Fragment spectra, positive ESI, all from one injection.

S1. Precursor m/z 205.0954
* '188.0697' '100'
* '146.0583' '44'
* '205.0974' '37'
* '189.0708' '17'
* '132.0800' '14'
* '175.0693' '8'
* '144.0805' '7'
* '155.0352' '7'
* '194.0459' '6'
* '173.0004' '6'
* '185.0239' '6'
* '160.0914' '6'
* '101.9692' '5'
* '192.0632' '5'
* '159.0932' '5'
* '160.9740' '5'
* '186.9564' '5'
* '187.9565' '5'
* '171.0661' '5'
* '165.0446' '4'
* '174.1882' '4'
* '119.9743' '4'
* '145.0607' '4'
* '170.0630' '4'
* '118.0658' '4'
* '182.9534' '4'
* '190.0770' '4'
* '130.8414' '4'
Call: C11H13N2O2+; most likely C11H12N2O2 as [M+H]+. No structure assigned. A better scan would help confirm this. (p = 0.79). RT = 47 s.
Peak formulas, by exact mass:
- 118.0658 C8H8N+
- 132.0800 C9H10N+
- 144.0805 C10H10N+
- 146.0583 C9H8NO+
- 159.0932 C10H11N2+
- 188.0697 C11H10NO2+
- 205.0974 precursor
Structure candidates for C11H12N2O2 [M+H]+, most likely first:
- 2-(1H-indol-3-ylmethylamino)acetic acid, O=C(O)CNCc1c[nH]c2ccccc12 48%
- Tryptophan, NC(Cc1c[nH]c2ccccc12)C(=O)O 11%
- other 41%

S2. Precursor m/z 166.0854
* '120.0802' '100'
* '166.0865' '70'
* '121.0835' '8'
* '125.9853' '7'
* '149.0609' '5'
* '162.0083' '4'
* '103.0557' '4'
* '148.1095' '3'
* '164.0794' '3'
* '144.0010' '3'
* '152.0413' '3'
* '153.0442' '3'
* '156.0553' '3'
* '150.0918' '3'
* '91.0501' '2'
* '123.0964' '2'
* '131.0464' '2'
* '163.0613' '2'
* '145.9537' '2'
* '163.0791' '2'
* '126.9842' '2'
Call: C9H12NO2+; most likely C9H11NO2 as [M+H]+. No structure assigned. A better scan would help confirm this. (p = 0.81). RT = 48 s.
Peak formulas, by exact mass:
- 120.0802 C8H10N+
- 149.0609 C9H9O2+
- 166.0865 precursor
Structure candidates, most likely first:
- Cinnamic acid, O=C(O)C=Cc1ccccc1 as [M+NH4]+ 8%
- Phenylalanine, NC(Cc1ccccc1)C(=O)O as [M+H]+ 4%
- other 88%

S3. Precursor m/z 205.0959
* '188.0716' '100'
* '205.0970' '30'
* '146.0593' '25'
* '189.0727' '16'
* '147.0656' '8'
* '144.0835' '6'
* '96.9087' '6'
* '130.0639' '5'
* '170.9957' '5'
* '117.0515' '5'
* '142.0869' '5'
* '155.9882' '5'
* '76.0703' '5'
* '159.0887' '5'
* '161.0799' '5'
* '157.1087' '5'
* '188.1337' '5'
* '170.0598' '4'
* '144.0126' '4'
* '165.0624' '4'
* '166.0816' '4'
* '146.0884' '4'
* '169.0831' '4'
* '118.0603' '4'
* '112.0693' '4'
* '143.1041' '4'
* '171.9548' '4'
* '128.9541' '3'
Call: Tentatively 2-(1H-indol-3-ylmethylamino)acetic acid, O=C(O)CNCc1c[nH]c2ccccc12 (C11H12N2O2, [M+H]+). A better scan would help confirm this. (p = 0.51). RT = 48 s.
Peak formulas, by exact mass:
- 130.0639 C9H8N+
- 146.0593 C9H8NO+
- 170.0598 C11H8NO+
- 188.0716 C11H10NO2+
- 205.0970 precursor
Structure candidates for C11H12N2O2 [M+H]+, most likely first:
- 2-(1H-indol-3-ylmethylamino)acetic acid, O=C(O)CNCc1c[nH]c2ccccc12 51%
- Tryptophan, NC(Cc1c[nH]c2ccccc12)C(=O)O 11%
- other 38%

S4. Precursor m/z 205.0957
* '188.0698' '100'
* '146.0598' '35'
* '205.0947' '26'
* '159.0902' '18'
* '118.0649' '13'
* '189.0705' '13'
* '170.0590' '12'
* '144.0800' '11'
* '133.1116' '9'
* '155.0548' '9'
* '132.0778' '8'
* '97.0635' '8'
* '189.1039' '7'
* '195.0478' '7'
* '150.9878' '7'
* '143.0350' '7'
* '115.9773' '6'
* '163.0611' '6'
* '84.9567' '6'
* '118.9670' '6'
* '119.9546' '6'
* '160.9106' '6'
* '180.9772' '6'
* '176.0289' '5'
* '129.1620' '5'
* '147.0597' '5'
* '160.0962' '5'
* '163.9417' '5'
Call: [M+H]+ of C11H12N2O2, probably Tryptophan, NC(Cc1c[nH]c2ccccc12)C(=O)O. Likely class: Indoles and derivatives. (p = 0.79). RT = 50 s.
Peak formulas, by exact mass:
- 97.0635 C6H9O+
- 118.0649 C8H8N+ (*c1c[nH]c2ccccc12)
- 144.0800 C10H10N+
- 146.0598 C9H8NO+
- 159.0902 C10H11N2+ tryptophan immonium
- 170.0590 C11H8NO+
- 188.0698 C11H10NO2+
- 205.0947 precursor
Structure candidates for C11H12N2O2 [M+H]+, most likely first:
- Tryptophan, NC(Cc1c[nH]c2ccccc12)C(=O)O 79%
- other 21%

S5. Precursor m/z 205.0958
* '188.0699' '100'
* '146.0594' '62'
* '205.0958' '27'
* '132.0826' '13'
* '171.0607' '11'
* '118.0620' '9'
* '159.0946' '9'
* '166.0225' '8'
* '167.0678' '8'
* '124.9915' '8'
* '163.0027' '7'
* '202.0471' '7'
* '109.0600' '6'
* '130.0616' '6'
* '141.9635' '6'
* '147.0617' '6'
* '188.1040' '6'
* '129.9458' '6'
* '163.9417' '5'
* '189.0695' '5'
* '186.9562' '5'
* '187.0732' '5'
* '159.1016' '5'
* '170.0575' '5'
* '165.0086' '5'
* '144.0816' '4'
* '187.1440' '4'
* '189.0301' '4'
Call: C11H13N2O2+; most likely C11H12N2O2 as [M+H]+. No structure assigned. A better scan would help confirm this. (p = 0.75). RT = 51 s.
Peak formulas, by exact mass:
- 144.0816 C10H10N+
- 146.0594 C9H8NO+
- 188.0699 C11H10NO2+
- 205.0958 precursor
Structure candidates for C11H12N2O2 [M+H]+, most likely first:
- Tryptophan, NC(Cc1c[nH]c2ccccc12)C(=O)O 20%
- other 80%

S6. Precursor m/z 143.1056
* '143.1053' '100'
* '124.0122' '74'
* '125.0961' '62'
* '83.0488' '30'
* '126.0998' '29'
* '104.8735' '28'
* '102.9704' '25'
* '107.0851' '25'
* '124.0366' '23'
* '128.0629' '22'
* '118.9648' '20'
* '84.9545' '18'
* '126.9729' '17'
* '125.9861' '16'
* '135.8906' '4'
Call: Best ion formula, uncertain: C8H15O2+. A better scan would help confirm this. Much of the strong signal is not assigned to this ion. RT = 54 s

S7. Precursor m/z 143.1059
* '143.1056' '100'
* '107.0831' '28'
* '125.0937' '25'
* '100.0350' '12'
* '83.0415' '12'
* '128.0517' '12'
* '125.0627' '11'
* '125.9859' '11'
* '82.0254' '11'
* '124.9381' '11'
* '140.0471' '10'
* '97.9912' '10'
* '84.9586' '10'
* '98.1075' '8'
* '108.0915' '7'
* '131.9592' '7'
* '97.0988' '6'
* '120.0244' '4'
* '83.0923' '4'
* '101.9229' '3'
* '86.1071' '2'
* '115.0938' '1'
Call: Best ion formula, uncertain: C8H15O2+. A better scan would help confirm this. RT = 56 s

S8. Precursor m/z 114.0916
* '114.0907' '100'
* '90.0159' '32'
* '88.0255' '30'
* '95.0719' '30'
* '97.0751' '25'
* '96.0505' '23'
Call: The ion is C6H12NO+. RT = 57 s

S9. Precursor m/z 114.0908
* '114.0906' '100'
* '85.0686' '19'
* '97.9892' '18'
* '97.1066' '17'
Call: Best ion formula, uncertain: C6H12NO+. RT = 59 s

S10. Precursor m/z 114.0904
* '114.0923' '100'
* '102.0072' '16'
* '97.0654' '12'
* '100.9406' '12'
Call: The ion is C6H12NO+. A better scan would help confirm this. RT = 61 s

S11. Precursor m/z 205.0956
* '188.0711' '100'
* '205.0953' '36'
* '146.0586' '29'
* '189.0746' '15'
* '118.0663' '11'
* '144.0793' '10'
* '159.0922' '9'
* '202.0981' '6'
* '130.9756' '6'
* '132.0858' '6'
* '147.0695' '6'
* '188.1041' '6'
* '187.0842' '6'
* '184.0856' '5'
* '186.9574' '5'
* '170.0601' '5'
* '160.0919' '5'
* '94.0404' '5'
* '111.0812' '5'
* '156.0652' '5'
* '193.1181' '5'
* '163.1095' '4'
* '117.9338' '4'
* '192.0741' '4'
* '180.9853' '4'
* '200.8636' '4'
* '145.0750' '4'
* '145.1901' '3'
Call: [M+H]+ of C11H12N2O2, probably Tryptophan, NC(Cc1c[nH]c2ccccc12)C(=O)O. (p = 0.85). RT = 82 s.
Peak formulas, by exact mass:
- 111.0812 C7H11O+
- 118.0663 C8H8N+ (*c1c[nH]c2ccccc12)
- 144.0793 C10H10N+
- 146.0586 C9H8NO+
- 159.0922 C10H11N2+ tryptophan immonium
- 170.0601 C11H8NO+
- 187.0842 C11H11N2O+
- 188.0711 C11H10NO2+
- 205.0953 precursor
Structure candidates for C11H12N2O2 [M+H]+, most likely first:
- Tryptophan, NC(Cc1c[nH]c2ccccc12)C(=O)O 85%
- other 15%

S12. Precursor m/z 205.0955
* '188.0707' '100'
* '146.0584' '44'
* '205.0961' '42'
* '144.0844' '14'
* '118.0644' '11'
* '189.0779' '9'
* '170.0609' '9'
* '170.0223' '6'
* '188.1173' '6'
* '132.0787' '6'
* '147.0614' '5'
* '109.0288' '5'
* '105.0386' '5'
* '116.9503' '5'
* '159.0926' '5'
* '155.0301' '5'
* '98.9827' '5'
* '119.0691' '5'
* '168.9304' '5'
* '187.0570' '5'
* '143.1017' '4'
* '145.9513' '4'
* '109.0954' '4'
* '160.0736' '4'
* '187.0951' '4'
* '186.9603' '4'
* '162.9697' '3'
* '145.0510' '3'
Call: [M+H]+ of C11H12N2O2, probably Tryptophan, NC(Cc1c[nH]c2ccccc12)C(=O)O. (p = 0.81). RT = 84 s.
Peak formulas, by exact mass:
- 109.0288 C6H5O2+
- 118.0644 C8H8N+ (*c1c[nH]c2ccccc12)
- 132.0787 C9H10N+ (*Cc1c[nH]c2ccccc12)
- 146.0584 C9H8NO+
- 159.0926 C10H11N2+ tryptophan immonium
- 170.0609 C11H8NO+
- 188.0707 C11H10NO2+
- 205.0961 precursor
Structure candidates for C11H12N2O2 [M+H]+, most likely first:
- Tryptophan, NC(Cc1c[nH]c2ccccc12)C(=O)O 81%
- other 19%

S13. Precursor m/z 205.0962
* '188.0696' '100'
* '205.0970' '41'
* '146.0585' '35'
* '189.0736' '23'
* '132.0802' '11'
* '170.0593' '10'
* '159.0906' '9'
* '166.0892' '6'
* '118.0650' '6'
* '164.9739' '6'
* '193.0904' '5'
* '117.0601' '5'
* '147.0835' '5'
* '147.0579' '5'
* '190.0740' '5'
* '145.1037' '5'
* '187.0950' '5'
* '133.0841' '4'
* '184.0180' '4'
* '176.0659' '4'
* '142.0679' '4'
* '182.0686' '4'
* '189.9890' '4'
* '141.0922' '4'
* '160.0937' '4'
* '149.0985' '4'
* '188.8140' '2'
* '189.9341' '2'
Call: [M+H]+ of C11H12N2O2, probably Tryptophan, NC(Cc1c[nH]c2ccccc12)C(=O)O. Likely class: Indoles and derivatives. A better scan would help confirm this. (p = 0.87). RT = 85 s.
Peak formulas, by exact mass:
- 118.0650 C8H8N+ (*c1c[nH]c2ccccc12)
- 132.0802 C9H10N+ (*Cc1c[nH]c2ccccc12)
- 146.0585 C9H8NO+
- 159.0906 C10H11N2+ tryptophan immonium
- 170.0593 C11H8NO+
- 188.0696 C11H10NO2+
- 205.0970 precursor
Structure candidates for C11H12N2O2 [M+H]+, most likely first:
- Tryptophan, NC(Cc1c[nH]c2ccccc12)C(=O)O 87%
- other 13%

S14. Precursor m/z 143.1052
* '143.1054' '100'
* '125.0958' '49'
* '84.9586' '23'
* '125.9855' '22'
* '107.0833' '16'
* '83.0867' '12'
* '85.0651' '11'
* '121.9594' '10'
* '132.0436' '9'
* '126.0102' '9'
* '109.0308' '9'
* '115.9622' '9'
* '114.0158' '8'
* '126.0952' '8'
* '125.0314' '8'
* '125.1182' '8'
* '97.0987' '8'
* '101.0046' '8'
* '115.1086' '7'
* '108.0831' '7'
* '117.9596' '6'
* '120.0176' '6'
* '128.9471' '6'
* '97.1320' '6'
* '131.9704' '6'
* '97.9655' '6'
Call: Best ion formula, uncertain: C8H15O2+. RT = 86 s

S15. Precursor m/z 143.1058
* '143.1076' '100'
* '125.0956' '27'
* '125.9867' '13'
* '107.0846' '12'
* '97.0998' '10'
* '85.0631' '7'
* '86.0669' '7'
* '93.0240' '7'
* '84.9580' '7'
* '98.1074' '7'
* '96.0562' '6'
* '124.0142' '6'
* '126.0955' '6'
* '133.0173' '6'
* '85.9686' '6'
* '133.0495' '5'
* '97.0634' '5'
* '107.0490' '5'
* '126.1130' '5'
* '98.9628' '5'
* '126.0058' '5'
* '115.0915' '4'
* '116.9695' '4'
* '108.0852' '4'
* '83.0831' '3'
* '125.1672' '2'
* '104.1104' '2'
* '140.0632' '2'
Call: Best ion formula, uncertain: C8H15O2+. RT = 88 s

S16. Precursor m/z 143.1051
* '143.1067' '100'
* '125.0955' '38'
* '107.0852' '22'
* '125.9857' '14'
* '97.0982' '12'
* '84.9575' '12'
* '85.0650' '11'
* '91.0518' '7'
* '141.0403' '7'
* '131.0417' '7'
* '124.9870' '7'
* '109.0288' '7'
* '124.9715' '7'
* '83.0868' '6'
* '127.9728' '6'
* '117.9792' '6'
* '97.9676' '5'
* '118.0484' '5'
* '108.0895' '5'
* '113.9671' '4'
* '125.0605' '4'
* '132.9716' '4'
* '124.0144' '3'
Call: The ion is C8H15O2+. A better scan would help confirm this. RT = 91 s

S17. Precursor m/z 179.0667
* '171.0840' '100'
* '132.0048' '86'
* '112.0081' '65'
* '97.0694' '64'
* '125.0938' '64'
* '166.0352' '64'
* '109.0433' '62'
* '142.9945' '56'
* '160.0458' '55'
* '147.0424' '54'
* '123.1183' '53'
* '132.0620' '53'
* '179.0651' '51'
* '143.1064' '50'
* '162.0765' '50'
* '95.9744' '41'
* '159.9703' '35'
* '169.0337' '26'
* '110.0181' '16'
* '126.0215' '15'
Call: Best ion formula, uncertain: C8H12NaO3+. Another ion of the same compound would help confirm this. Much of the strong signal is not assigned to this ion. RT = 95 s

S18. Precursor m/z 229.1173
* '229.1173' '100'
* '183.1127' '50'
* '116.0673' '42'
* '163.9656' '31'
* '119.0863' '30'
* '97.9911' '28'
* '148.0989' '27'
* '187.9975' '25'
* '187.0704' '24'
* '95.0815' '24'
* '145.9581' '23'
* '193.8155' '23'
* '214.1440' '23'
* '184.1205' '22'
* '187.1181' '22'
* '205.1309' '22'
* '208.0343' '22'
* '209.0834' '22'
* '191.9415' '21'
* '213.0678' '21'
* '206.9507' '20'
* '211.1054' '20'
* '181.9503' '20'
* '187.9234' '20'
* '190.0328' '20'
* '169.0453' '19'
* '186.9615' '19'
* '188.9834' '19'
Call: Best ion formula, uncertain: C10H17N2O4+. The call may need more than this one scan. Much of the strong signal is not assigned to this ion. RT = 101 s

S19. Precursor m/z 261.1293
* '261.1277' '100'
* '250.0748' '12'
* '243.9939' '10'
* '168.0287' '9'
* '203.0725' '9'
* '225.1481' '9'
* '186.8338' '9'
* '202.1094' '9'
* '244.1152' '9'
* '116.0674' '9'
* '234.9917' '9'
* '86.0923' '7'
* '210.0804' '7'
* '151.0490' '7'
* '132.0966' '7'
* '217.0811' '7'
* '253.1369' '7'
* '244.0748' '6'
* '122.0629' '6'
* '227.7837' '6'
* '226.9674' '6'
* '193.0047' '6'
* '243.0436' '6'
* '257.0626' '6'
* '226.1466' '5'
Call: Best ion formula, uncertain: C10H22NaO6+. Another ion of the same compound would help confirm this. RT = 106 s

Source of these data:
Source: Homo sapiens
Mass spectrometer: maXis
Time: 4 months after first collection (Time2)
Method: maXis Impact, ESI positive
Extract: ethanol-water (1:1)
Material: hand skin swab
Dataset: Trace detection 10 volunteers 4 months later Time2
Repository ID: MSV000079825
